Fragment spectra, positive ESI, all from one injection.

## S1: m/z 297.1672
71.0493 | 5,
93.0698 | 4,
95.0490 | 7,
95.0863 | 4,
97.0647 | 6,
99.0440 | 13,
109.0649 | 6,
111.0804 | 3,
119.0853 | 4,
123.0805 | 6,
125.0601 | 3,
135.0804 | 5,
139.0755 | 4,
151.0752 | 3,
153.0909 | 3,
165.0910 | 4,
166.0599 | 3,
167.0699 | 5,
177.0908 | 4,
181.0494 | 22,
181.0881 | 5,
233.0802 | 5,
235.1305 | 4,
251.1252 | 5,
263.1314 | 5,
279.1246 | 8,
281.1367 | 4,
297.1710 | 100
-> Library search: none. No formula scored well. Losses from the precursor: C2H6O to 251.1252. Low-mass fragments fit 119.0853 C9H11+, 95.0863 C7H11+, 93.0698 C7H9+. It comes off at 123 s.

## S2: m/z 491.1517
84.0814 | 3,
85.0291 | 3,
123.0453 | 4,
127.0402 | 3,
167.0722 | 4,
181.0496 | 8 (C9H9O4+),
181.0884 | 7,
205.0471 | 100 (C9H10NaO4+),
206.0506 | 10,
266.0748 | 20 (C11H15NaO6+•),
267.0860 | 6 (C13H15O6+),
491.1521 | 29 (C22H28NaO11+ (precursor))
-> Best ion formula, uncertain: C22H28NaO11+. Estimated probability 0.66. It comes off at 123 s.

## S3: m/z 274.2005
95.0490 | 3,
97.0647 | 3,
97.1011 | 5 (C7H13+ loss of C7H15NO4),
99.0438 | 3,
107.0855 | 2,
125.0961 | 6,
141.0547 | 4,
205.1223 | 4,
215.1276 | 100 (C11H19O4+ loss of C3H9N),
216.1309 | 15,
223.1327 | 5,
239.1273 | 2,
241.1431 | 5,
274.2005 | 36 (C14H28NO4+ (precursor))
-> Ion C14H28NO4+, likely [M]+ of C14H28NO4; structure open. Estimated probability 0.82. It comes off at 124 s.
Structure candidates for C14H28NO4 [M]+, most likely first: 2-(8-carboxyoctanoyloxy)ethyl-trimethylazanium, C[N+](C)(C)CCOC(=O)CCCCCCCC(=O)O (in silico) (0.11) | other (0.89)

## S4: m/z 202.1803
71.0857 | 3,
143.1066 | 100 (C8H15O2+ loss of C3H9N),
144.1100 | 10,
202.1801 | 16 (C11H24NO2+ (precursor))
-> [M]+ of C11H24NO2; best candidate, uncertain: Hexanoylcholine, CCCCCC(=O)OCC[N+](C)(C)C. Likely class: Organonitrogen compounds. Estimated probability 0.51. It comes off at 124 s.
Structure candidates for C11H24NO2 [M]+, most likely first: Hexanoylcholine, CCCCCC(=O)OCC[N+](C)(C)C (0.51) | other (0.49)

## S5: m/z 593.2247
84.0811 | 5,
85.0287 | 5 (C4H5O2+),
91.0579 | 5,
123.0444 | 7 (C7H7O2+),
139.0401 | 4 (C7H7O3+),
167.0717 | 7,
181.0512 | 8,
189.0538 | 4 (C11H9O3+),
204.0778 | 7 (C12H12O3+•),
205.0471 | 63 (C9H10NaO4+),
233.0456 | 6 (C12H9O5+),
250.0833 | 6,
265.1072 | 5 (C14H17O5+),
285.1339 | 16 (C14H21O6+),
295.1180 | 6 (C15H19O6+),
301.1074 | 7 (C17H17O5+),
307.1171 | 7,
309.1343 | 14 (C16H21O6+),
321.1324 | 5,
323.1157 | 4,
323.1499 | 14 (C17H23O6+),
349.1146 | 8 (C14H21O10+),
353.1958 | 5,
381.1190 | 6 (C18H21O9+),
431.1680 | 57 (C21H28NaO8+ loss of C6H10O5),
432.1783 | 6,
447.1911 | 6,
593.2243 | 100 (C27H38NaO13+ (precursor))
-> Best ion formula, uncertain: C27H38NaO13+. This scan alone may not settle the call. Estimated probability 0.65. It comes off at 124 s.

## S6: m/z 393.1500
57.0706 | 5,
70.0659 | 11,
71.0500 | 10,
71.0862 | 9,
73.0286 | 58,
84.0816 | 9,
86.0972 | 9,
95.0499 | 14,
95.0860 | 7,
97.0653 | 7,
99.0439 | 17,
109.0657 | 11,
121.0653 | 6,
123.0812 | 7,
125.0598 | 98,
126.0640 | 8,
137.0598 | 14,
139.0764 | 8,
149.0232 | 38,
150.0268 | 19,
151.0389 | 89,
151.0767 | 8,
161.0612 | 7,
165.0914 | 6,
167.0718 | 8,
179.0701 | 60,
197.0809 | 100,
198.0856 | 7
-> The ion at 197.0809 would be the monomer if this is a proton-bound dimer. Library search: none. Ranked ion formulas (unconfirmed): C15H25N2O10+ (score 0.56, explains 94%). The first would be C15H24N2O10 as [M+H]+. Under C15H25N2O10+: main product ions: 197.0809 C10H13O4+, 179.0701 C10H11O3+, 165.0914 C10H13O2+, 151.0389 C8H7O3+, 149.0232 C8H5O3+, 139.0764 C8H11O2+, 137.0598 C8H9O2+, 125.0598 C7H9O2+, 121.0653 C8H9O+, 109.0657 C7H9O+, 99.0439 C5H7O2+, 97.0653 C6H9O+, 95.0860 C7H11+, 95.0499 C6H7O+, 86.0972 C5H12N+, 84.0816 C5H10N+, 73.0286 C3H5O2+, 71.0862 C5H11+, 71.0500 C4H7O+, 70.0659 C4H8N+, 57.0706 C4H9+. It comes off at 125 s.

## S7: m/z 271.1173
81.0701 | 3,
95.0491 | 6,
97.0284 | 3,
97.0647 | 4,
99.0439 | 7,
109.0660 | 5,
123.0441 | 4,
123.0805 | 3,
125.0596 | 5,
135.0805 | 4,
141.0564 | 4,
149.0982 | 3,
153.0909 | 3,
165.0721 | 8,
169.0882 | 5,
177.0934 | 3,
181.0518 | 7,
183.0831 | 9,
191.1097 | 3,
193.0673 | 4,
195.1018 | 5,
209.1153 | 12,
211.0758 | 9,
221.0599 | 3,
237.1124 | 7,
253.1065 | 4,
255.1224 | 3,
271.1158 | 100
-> Best ion formula, uncertain: C11H20NaO6+. Another ion of the same compound would help confirm this. It comes off at 125 s.

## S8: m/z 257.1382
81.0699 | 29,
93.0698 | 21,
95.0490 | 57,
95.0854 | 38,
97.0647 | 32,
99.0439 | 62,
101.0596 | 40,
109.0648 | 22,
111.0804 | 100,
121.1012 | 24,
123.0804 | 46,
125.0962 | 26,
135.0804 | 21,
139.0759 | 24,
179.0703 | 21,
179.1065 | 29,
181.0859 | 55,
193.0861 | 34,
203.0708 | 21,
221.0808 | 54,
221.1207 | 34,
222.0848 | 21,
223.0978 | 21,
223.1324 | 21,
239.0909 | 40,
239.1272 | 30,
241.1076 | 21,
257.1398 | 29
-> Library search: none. Ranked ion formulas (unconfirmed): C13H21O5+ (score 0.80, explains 80%). The first would be C13H20O5 as [M+H]+. Under C13H21O5+: peaks explained: 241.1076 C12H17O5+, 239.1272 C13H19O4+, 223.0978 C12H15O4+, 193.0861 C11H13O3+, 181.0859 C10H13O3+, 179.1065 C11H15O2+, 179.0703 C10H11O3+, 139.0759 C8H11O2+, 111.0804 C7H11O+, 109.0648 C7H9O+, 101.0596 C5H9O2+, 99.0439 C5H7O2+, 97.0647 C6H9O+, 95.0854 C7H11+, 95.0490 C6H7O+, 93.0698 C7H9+, 81.0699 C6H9+. Losses from the precursor: H2O to 239.1272, C6H10O4 to 111.0804, C6H10O5 to 95.0854. It comes off at 126 s.

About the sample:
Organism or sample type: Homo sapiens
MS platform: Q Exactive
Preparation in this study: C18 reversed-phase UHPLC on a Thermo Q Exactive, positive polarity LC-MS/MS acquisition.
Material: feces
Method: C18 RP-UHPLC, positive mode, Q Exactive
Project: ONR HumanStudy
Repository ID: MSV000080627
